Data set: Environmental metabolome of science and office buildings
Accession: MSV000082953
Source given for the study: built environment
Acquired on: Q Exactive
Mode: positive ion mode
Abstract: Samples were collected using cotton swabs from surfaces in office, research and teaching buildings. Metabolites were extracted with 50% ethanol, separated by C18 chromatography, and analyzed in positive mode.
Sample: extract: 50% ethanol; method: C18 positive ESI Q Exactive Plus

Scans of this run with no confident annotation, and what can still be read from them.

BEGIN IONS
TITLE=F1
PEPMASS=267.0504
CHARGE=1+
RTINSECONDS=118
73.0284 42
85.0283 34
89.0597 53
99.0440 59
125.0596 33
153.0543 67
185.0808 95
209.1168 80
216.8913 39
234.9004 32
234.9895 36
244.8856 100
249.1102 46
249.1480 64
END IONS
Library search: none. Formula: undetermined. Fragments with one fitting formula: 153.0543 C8H9O3+, 99.0440 C5H7O2+, 73.0284 C3H5O2+.

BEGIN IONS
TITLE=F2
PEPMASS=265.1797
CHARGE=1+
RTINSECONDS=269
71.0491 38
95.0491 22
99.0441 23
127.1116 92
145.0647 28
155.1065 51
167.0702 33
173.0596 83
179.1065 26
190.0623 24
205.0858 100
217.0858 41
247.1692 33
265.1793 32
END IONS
Main product ions: 167.0702 C9H11O3+, 155.1065 C9H15O2+, 127.1116 C8H15O+, 71.0491 C4H7O+. Ion formula C16H25O3+; adduct and structure open.

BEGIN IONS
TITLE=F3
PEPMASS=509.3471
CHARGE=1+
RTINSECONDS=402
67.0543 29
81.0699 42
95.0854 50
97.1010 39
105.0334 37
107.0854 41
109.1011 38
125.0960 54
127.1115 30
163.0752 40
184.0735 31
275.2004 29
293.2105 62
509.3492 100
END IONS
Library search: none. Formula: undetermined. Fragments with one fitting formula: 107.0854 C8H11+, 95.0854 C7H11+, 81.0699 C6H9+.

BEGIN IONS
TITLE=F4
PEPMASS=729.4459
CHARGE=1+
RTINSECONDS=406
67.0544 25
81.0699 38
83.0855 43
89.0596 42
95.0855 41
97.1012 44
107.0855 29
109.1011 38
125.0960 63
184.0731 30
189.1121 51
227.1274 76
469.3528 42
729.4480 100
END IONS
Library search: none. Formula: undetermined. Fragments with one fitting formula: 97.1012 C7H13+, 89.0596 C4H9O2+, 83.0855 C6H11+.

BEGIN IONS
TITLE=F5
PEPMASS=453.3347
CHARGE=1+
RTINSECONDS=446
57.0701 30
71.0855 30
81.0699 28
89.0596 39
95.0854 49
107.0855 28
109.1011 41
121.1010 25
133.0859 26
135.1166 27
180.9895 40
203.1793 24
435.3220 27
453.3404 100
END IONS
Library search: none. Candidate ion formulas, none certain: C23H50O6P+, score 0.28. Fragments with one fitting formula: 109.1011 C8H13+, 95.0854 C7H11+, 89.0596 C4H9O2+.

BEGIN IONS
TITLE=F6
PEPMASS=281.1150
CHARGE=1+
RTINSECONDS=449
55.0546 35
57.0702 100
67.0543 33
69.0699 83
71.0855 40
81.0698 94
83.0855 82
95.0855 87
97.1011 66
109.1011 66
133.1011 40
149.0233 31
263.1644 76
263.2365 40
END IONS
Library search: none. Candidate ion formulas, none certain: C11H22O6P+, score 0.40. Fragments with one fitting formula: 95.0855 C7H11+, 81.0698 C6H9+, 57.0702 C4H9+.

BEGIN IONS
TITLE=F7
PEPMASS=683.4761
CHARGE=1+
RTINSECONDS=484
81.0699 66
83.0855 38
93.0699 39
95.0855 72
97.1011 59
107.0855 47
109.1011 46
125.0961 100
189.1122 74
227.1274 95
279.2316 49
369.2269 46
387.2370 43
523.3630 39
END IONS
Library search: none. Candidate ion formulas, none certain: C37H68N2O7P+, score 0.62. Top candidate: [M+H]+ of C37H67N2O7P. Assuming C37H68N2O7P+: assigned ions: 279.2316 C18H31O2+, 227.1274 C12H19O4+, 189.1122 C9H17O4+, 97.1011 C7H13+, 95.0855 C7H11+, 81.0699 C6H9+.

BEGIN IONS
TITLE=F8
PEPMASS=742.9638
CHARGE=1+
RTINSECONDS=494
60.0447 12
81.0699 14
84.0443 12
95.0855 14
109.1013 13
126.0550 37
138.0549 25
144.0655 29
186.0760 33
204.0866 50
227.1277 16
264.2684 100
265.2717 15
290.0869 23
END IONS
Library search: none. Formula: undetermined. Fragments with one fitting formula: 144.0655 C6H10NO3+, 138.0549 C7H8NO2+, 126.0550 C6H8NO2+.

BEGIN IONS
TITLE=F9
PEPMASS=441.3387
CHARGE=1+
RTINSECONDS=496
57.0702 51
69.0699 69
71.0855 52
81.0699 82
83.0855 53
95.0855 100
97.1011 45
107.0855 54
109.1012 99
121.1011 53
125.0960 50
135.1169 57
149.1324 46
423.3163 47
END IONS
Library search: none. Candidate ion formulas, none certain: C26H49O3S+, score 0.41. Fragments with one fitting formula: 109.1012 C8H13+, 95.0855 C7H11+, 81.0699 C6H9+.

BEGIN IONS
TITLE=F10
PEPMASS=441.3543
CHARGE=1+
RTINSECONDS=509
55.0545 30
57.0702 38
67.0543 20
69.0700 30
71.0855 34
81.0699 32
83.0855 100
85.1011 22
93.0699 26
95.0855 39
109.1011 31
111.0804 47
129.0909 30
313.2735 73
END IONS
Ion C24H50NaO5+, likely [M+Na]+ of C24H50O5; structure open. This ion alone may not settle the call.

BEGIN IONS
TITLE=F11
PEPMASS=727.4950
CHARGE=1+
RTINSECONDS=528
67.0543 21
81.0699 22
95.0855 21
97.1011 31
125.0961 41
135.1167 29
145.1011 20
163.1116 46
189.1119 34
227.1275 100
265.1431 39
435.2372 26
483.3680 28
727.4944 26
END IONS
Ion formula probably C40H71O11+.

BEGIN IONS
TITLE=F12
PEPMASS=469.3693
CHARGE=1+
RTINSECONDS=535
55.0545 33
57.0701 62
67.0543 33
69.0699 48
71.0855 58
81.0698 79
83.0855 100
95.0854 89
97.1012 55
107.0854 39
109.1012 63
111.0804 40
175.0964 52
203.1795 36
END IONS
Peaks explained: 95.0854 C7H11+, 83.0855 C6H11+, 81.0698 C6H9+. Ion C31H49O3+, likely [M+H]+ of C31H48O3; structure open.

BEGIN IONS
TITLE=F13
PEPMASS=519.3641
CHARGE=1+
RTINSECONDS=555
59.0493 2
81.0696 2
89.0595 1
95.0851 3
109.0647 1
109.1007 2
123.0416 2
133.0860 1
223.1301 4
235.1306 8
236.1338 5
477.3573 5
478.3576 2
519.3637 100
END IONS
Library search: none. Formula: undetermined. Fragments with one fitting formula: 109.1007 C8H13+, 95.0851 C7H11+, 81.0696 C6H9+.

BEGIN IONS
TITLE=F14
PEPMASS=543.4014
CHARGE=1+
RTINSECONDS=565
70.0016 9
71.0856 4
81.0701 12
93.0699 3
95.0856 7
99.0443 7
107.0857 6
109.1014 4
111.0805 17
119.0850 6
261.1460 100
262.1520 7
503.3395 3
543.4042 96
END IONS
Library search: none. Candidate ion formulas, none certain: C32H56NaO5+, score 0.08. Fragments with one fitting formula: 111.0805 C7H11O+, 99.0443 C5H7O2+, 81.0701 C6H9+.

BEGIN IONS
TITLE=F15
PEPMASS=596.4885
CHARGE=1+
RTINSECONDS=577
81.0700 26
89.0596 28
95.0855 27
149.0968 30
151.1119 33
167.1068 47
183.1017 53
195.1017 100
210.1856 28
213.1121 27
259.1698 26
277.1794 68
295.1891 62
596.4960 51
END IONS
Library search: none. Formula: undetermined. Fragments with one fitting formula: 167.1068 C10H15O2+, 151.1119 C10H15O+, 89.0596 C4H9O2+.

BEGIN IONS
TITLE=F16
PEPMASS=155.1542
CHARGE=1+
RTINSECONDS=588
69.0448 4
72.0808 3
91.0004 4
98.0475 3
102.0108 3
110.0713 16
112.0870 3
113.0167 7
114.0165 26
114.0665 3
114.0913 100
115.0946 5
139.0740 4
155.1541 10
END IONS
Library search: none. Formula: undetermined.

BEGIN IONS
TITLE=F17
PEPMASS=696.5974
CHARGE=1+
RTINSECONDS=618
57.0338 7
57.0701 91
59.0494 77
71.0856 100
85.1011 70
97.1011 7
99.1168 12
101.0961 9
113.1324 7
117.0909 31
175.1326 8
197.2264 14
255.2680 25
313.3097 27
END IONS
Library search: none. Formula: undetermined. Fragments with one fitting formula: 71.0856 C5H11+, 59.0494 C3H7O+, 57.0701 C4H9+.
